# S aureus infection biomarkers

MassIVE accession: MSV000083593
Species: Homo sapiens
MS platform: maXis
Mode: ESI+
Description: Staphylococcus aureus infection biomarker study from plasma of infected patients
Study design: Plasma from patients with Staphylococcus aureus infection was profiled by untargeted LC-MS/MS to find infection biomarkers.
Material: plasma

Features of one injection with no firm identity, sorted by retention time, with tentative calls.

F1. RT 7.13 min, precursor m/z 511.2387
104.104 2
115.053 2
115.074 12 C6H11O2+
120.044 1
184.072 5
237.096 3
238.102 5 C16H13FN+
239.103 1
250.100 3
264.116 2
276.080 2
276.116 5 C19H15FN+
280.152 4
292.147 5 C20H19FN+
318.132 3
320.142 32
321.149 5 C21H21O3+
339.215 2
346.119 3
350.152 4
351.158 3
352.170 46
353.172 7
360.180 3
362.194 3
378.145 4
379.153 2
392.201 13
393.206 3
394.216 100
395.219 13
418.183 8
419.181 2
420.196 39
421.205 6 C29H26FN2+
478.333 1
ID: Ion formula probably C32H32FN2O3+. A better scan would help confirm this.
Chance of each structure: COC(=O)CC(O)CCn1c(-c2ccc(F)cc2)c(-c2ccccc2)c(C(=O)Nc2ccccc2)c1C(C)C as [M+H-H2O]+: 0.28; CC(C)c1c(C(=O)Nc2ccccc2)c(-c2ccccc2)c(-c2ccc(F)cc2)n1CCC1CCC(=O)O1 as [M+H]+: 0.09; other: 0.63

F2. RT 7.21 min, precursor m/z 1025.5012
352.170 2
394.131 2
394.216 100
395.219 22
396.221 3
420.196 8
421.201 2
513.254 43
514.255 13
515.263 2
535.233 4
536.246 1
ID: Likely formula C32H33FN2O3 ([2M+H]+, ion C64H67F2N4O6+). This ion alone may not settle the call.

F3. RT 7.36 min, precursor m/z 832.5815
104.050 4
146.980 41 C2H5NaO4P+
147.984 4
184.071 100
309.326 4
341.300 6
478.328 4
489.215 5
504.344 7 C26H51NO6P+
505.361 5
506.360 4
507.353 5 C28H53NaO4P+
627.544 11
649.458 4
649.521 50
650.519 19
650.584 9
651.593 6
652.591 7
773.505 22 C43H75NaO8P+
774.516 16 C43H76NaO8P+•
775.550 4
832.583 31 C46H84NNaO8P+ (precursor)
ID: Ion formula probably C46H84NNaO8P+. Likely class: Glycerophospholipids.

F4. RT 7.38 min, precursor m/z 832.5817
86.094 6
123.117 6 C9H15+
133.084 10
146.982 42 C2H5NaO4P+
164.997 6
177.107 5
184.072 100
185.070 8
341.309 7
478.332 7
504.356 5
506.358 8
528.329 4
627.534 8
628.544 5
649.444 5
649.519 42 C43H69O4+
650.523 23
650.575 13
651.520 7
651.581 11
652.574 8
773.516 22
774.523 12
775.519 7
782.591 5
832.590 21
ID: Ion formula probably C46H84NNaO8P+. Likely class: Glycerophospholipids.

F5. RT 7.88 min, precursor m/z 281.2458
79.054 22 C6H7+
81.069 18 C6H9+
91.051 22
93.068 16 C7H9+
95.085 77 C7H11+
96.088 16
97.064 18 C6H9O+
97.101 21 C7H13+
103.053 9 C8H7+
105.068 41
107.084 43
108.090 9
109.101 40 C8H13+
111.079 15 C7H11O+
119.085 50 C9H11+
120.085 12
121.099 30
123.116 37 C9H15+
133.101 100 C10H13+
135.117 18 C10H15+
137.096 31 C9H13O+
137.134 14
139.110 12 C9H15O+
146.991 9
147.116 43 C11H15+
148.123 13 C11H16+•
149.133 9
151.111 12 C10H15O+
161.131 22
162.138 11
163.145 25
175.146 23
177.161 10 C13H21+
189.163 27
245.226 14 C18H29+
246.225 13
ID: Ion formula C18H33O2+; adduct and structure open. A better scan would help confirm this.

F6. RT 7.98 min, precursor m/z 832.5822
89.051 2
103.078 2
131.066 3
133.085 2
146.982 31 C2H5NaO4P+
164.989 2
184.073 100
185.074 2
192.116 2
253.147 2
341.303 5 C21H41O3+
489.247 3
490.240 2
548.331 2
627.535 6
628.540 4
629.547 3
649.515 28
650.514 11
650.574 5
651.528 6
652.545 2
652.603 4
773.509 17 C43H75NaO8P+
774.426 2
774.517 14 C43H76NaO8P+•
775.514 6
775.573 3
776.591 3
777.609 2
832.586 19 C46H84NNaO8P+ (precursor)
ID: Ion formula probably C46H84NNaO8P+. Likely class: Glycerophospholipids.

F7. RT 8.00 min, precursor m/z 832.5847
86.098 4
123.113 2
133.084 5
146.981 38 C2H5NaO4P+
164.988 3
181.026 2
184.073 100
185.075 3
235.157 2
268.004 3
283.146 2
341.306 6
504.341 6
526.330 4
577.535 2
627.539 6 C36H77NaO4P+
628.532 4
629.551 2
649.517 40
650.521 15
650.598 2
651.523 7
652.602 4
773.517 14
774.519 13
775.515 5 C43H77NaO8P+
776.595 3
832.582 20 C46H84NNaO8P+ (precursor)
ID: Ion formula probably C46H84NNaO8P+. Likely class: Glycerophospholipids.

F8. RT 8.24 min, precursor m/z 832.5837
86.097 3
95.085 2
143.104 2
146.981 66 C2H5NaO4P+
147.046 6
164.995 4
177.108 3
184.073 100
185.076 5
203.187 3
341.302 8 C21H41O3+
342.309 2
357.067 2
469.277 5
489.236 4
504.343 2
505.336 3
506.366 2
627.469 3
627.531 15
628.535 5
629.541 3
649.513 58
650.454 3
650.524 26
651.464 3
651.520 16
652.523 3
652.605 4
653.527 3
773.514 41
774.514 13 C43H76NaO8P+•
775.511 4
776.522 5
776.599 5
832.585 38 C46H84NNaO8P+ (precursor)
ID: Ion formula probably C46H84NNaO8P+. Likely class: Glycerophospholipids.

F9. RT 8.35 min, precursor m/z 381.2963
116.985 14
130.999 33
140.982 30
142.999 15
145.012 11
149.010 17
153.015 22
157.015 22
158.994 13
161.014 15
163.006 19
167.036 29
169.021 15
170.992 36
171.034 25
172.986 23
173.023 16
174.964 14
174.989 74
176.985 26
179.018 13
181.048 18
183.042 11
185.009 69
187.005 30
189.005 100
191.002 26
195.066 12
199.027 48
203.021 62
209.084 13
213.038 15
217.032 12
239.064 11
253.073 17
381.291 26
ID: Ion formula probably C21H42NaO4+. This ion alone may not settle the call. Much of the strong signal is not assigned to this ion.

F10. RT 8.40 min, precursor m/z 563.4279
102.079 1
105.072 1
184.072 5
223.056 2
226.043 1
241.015 1
247.164 22 C14H24NaO2+
247.228 2
282.283 2
310.303 1
335.167 2
339.250 100
340.183 1
340.251 21
341.251 3
341.305 2
343.196 2
430.241 2
434.222 1
561.414 4
563.425 19 C32H60NaO6+ (precursor)
ID: Ion formula probably C32H60NaO6+.

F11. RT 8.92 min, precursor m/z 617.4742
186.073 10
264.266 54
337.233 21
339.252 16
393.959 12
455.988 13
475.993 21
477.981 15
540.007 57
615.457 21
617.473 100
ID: Ion formula probably C36H66NaO6+. A better scan would help confirm this. Much of the strong signal is not assigned to this ion.

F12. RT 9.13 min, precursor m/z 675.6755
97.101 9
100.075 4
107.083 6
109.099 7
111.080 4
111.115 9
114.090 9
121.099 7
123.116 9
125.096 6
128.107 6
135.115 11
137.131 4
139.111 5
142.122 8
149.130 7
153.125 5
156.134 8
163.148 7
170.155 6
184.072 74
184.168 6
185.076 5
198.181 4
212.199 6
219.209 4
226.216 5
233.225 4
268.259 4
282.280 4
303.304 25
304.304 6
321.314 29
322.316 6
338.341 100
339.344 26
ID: The ion at 338.341 would be the monomer if this is a proton-bound dimer. Low-mass fragments fit 163.148 C12H19+, 142.122 C8H16NO+, 135.115 C10H15+, 128.107 C7H14NO+, 123.116 C9H15+, 111.115 C8H15+, 97.101 C7H13+.

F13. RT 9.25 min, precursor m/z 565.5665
133.098 4
145.101 4 C11H13+
263.194 3
281.290 17
282.057 3
282.278 100 C18H36NO+
283.280 22
284.281 6
299.305 20 C18H39N2O+
300.286 4
309.324 19 C20H41N2+
310.310 96 C20H40NO+
311.313 23
312.310 4
327.336 17 C20H43N2O+
328.336 3
565.565 5 C36H73N2O2+ (precursor)
ID: [M+H]+ of C36H72N2O2; probably N-[2-(hexadecanoylamino)ethyl]octadecanamide, CCCCCCCCCCCCCCCCCC(=O)NCCNC(=O)CCCCCCCCCCCCCCC or a near isomer.
Chance of each structure for C36H72N2O2 [M+H]+: N-[2-(hexadecanoylamino)ethyl]octadecanamide, CCCCCCCCCCCCCCCCCC(=O)NCCNC(=O)CCCCCCCCCCCCCCC: 0.73; other: 0.27

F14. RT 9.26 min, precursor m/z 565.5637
105.069 5 C8H9+
120.091 3
281.293 9 C18H37N2+
282.206 4
282.278 100 C18H36NO+
283.278 20
299.298 18
300.298 3
309.328 13
310.310 91 C20H40NO+
311.315 13
312.316 2
327.334 16 C20H43N2O+
328.342 5
549.284 3
563.373 3
ID: [M+H]+ of C36H72N2O2; probably N-[2-(hexadecanoylamino)ethyl]octadecanamide, CCCCCCCCCCCCCCCCCC(=O)NCCNC(=O)CCCCCCCCCCCCCCC or a near isomer. Likely class: Fatty Acyls.
Chance of each structure for C36H72N2O2 [M+H]+: N-[2-(hexadecanoylamino)ethyl]octadecanamide, CCCCCCCCCCCCCCCCCC(=O)NCCNC(=O)CCCCCCCCCCCCCCC: 0.73; other: 0.27

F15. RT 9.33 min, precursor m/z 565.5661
109.099 1
161.135 1
216.153 1
281.296 16 C18H37N2+
282.212 2
282.278 100 C18H36NO+
283.282 22
284.291 1
299.305 20 C18H39N2O+
300.306 3
309.324 16 C20H41N2+
310.206 1
310.309 100 C20H40NO+
311.311 23
312.320 1
327.336 19 C20H43N2O+
328.337 6
565.565 3 C36H73N2O2+ (precursor)
ID: [M+H]+ of C36H72N2O2; probably N-[2-(hexadecanoylamino)ethyl]octadecanamide, CCCCCCCCCCCCCCCCCC(=O)NCCNC(=O)CCCCCCCCCCCCCCC or a near isomer. Likely class: Fatty Acyls.
Chance of each structure for C36H72N2O2 [M+H]+: N-[2-(hexadecanoylamino)ethyl]octadecanamide, CCCCCCCCCCCCCCCCCC(=O)NCCNC(=O)CCCCCCCCCCCCCCC: 0.73; other: 0.27

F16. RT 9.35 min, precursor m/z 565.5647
184.077 1
281.294 15 C18H37N2+
282.279 100 C18H36NO+
283.282 18
284.282 3
299.304 19 C18H39N2O+
300.307 4
309.282 2
309.325 17 C20H41N2+
310.207 1
310.310 93 C20H40NO+
311.313 20
312.318 2
327.336 23 C20H43N2O+
328.341 3
565.562 2 C36H73N2O2+ (precursor)
ID: [M+H]+ of C36H72N2O2; probably N-[2-(hexadecanoylamino)ethyl]octadecanamide, CCCCCCCCCCCCCCCCCC(=O)NCCNC(=O)CCCCCCCCCCCCCCC or a near isomer. Likely class: Fatty Acyls.
Chance of each structure for C36H72N2O2 [M+H]+: N-[2-(hexadecanoylamino)ethyl]octadecanamide, CCCCCCCCCCCCCCCCCC(=O)NCCNC(=O)CCCCCCCCCCCCCCC: 0.73; other: 0.27
